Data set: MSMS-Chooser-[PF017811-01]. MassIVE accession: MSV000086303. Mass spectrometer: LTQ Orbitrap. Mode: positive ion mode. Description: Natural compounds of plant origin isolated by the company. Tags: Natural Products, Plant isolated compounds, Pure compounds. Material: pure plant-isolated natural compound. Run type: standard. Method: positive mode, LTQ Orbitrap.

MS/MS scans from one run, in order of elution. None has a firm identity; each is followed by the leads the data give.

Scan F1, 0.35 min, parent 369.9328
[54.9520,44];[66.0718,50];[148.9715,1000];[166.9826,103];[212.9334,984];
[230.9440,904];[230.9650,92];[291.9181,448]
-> Reads as inorganic or metal-containing ion.

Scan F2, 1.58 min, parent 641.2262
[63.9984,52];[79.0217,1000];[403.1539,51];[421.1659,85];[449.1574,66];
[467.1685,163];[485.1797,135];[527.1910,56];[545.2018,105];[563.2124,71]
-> Ion formula probably C30H41O13S+.

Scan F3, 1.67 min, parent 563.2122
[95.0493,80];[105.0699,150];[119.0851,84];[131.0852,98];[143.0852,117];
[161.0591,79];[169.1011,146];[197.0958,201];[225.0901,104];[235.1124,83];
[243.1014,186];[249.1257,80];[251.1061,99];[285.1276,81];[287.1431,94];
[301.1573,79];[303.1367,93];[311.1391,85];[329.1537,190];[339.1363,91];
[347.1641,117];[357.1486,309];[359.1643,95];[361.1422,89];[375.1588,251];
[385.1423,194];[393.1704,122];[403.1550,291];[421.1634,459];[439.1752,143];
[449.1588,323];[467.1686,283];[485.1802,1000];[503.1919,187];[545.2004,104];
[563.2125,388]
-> Precursor loses H2O to 545.2004, C2H4O2 to 503.1919. C28H35O12+; most likely C28H34O12 as [M+H]+. No structure assigned.

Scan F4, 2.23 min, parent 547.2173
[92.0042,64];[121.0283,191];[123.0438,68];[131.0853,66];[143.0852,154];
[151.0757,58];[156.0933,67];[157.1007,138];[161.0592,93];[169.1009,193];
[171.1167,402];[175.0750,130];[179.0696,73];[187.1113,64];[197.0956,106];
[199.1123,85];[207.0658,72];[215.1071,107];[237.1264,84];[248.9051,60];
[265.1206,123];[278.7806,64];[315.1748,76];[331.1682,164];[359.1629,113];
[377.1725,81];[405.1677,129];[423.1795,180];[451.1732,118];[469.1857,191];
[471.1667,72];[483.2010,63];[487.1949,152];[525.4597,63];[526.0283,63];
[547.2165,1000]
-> Precursor loses C2H4O2 to 487.1949, CH2O2 + H2O to 483.2010. Ion formula probably C28H35O11+.

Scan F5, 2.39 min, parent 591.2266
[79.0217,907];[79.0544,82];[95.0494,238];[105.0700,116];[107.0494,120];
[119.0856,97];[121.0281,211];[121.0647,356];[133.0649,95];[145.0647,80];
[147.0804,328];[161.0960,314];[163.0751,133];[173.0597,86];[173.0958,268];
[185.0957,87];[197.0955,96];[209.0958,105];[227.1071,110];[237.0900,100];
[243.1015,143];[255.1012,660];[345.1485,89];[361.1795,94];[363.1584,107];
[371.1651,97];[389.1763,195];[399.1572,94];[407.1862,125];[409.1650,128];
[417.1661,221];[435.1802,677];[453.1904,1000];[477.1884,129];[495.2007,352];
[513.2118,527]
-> By mass alone: 121.0647 C8H9O+, 119.0856 C9H11+, 107.0494 C7H7O+, 105.0700 C8H9+, 95.0494 C6H7O+, 79.0544 C6H7+. Formula candidates: C30H39O10S+ (96% of fragment height). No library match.

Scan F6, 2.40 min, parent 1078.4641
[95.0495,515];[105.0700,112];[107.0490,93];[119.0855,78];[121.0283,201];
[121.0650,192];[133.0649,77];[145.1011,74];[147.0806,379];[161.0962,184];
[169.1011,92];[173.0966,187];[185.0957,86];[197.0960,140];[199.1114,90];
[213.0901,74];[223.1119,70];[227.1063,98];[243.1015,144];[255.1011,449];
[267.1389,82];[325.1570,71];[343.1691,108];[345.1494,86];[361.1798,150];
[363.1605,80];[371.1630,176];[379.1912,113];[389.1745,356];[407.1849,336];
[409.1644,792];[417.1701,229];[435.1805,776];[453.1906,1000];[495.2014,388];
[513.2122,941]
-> By mass alone: 169.1011 C13H13+, 145.1011 C11H13+, 121.0650 C8H9O+, 119.0855 C9H11+, 107.0490 C7H7O+, 105.0700 C8H9+, 95.0495 C6H7O+. No formula scored well. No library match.

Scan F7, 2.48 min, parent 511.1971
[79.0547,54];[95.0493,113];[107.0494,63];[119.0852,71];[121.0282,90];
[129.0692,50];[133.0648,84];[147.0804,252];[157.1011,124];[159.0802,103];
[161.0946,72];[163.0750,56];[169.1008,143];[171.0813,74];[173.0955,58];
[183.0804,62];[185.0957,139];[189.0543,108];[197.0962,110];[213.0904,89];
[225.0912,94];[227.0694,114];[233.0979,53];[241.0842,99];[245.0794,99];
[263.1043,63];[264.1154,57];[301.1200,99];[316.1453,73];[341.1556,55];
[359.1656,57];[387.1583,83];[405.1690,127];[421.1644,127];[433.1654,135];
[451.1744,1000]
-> Precursor loses C2H4O2 to 451.1744. Ion formula probably C28H31O9+.

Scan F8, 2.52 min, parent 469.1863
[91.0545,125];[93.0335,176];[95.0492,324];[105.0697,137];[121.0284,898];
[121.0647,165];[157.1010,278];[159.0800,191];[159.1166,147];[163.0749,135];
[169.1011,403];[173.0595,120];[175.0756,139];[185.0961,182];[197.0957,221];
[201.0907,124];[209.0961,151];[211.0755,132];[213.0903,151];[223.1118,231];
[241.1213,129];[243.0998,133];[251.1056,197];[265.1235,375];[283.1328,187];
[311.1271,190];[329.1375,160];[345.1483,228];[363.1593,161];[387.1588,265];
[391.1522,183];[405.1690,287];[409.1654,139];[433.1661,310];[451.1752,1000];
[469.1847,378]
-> Precursor loses H2O to 451.1752, 2 H2O to 433.1661, C2H4O2 to 409.1654, CH2O2 + H2O to 405.1690. Ion formula probably C26H29O8+.

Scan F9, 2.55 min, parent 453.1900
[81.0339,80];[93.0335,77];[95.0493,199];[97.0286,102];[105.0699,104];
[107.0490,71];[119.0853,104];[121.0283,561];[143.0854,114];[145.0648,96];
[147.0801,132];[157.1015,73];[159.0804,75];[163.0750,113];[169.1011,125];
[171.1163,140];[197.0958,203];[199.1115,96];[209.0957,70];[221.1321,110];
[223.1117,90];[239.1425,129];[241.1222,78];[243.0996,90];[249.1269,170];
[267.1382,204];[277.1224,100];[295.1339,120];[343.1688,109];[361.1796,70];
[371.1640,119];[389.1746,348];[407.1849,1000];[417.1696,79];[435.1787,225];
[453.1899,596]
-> Precursor loses H2O to 435.1787, CH2O2 to 407.1849, CH2O2 + H2O to 389.1746. C26H29O7+; most likely C26H28O7 as [M+H]+. No structure assigned.

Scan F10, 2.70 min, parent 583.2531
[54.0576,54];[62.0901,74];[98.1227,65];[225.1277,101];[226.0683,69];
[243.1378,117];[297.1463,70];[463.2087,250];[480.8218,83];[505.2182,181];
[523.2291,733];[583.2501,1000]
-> Formula candidates: C25H44O13P+ (74% of fragment height). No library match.

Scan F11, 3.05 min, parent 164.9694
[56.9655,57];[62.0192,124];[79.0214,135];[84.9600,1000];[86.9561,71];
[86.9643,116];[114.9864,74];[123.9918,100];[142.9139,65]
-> Reads as inorganic or metal-containing ion.

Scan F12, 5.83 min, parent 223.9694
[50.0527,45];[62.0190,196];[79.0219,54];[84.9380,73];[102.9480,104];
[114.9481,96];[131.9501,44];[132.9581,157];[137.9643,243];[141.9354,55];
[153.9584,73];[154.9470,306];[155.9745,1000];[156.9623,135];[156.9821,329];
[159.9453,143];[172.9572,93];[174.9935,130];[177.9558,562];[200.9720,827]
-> Reads as inorganic or metal-containing ion.

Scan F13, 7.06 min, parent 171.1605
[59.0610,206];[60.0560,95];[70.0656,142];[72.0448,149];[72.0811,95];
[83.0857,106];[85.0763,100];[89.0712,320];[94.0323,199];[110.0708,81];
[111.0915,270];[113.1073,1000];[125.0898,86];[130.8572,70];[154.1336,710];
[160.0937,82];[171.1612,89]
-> Precursor loses NH3 to 154.1336. C8H19N4+; most likely C8H18N4 as [M+H]+. No structure assigned.

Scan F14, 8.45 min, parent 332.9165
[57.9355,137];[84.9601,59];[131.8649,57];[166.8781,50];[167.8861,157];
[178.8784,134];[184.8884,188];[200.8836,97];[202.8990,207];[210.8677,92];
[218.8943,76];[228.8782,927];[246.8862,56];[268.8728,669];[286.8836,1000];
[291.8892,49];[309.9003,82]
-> Reads as inorganic or metal-containing ion.

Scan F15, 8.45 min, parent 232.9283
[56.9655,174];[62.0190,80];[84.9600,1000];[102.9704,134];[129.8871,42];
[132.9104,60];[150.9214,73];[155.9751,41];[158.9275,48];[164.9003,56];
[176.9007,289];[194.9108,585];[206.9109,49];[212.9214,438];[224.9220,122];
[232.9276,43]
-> Reads as inorganic or metal-containing ion.

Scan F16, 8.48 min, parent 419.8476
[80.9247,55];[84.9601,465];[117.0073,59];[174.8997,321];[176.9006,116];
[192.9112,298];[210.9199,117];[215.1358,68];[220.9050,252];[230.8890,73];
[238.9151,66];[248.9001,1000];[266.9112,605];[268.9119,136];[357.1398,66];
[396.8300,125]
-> Reads as inorganic or metal-containing ion.

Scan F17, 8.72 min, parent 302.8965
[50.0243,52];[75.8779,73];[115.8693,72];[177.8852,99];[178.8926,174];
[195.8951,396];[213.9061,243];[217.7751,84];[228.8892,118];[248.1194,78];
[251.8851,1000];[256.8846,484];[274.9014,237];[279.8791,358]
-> Reads as inorganic or metal-containing ion.
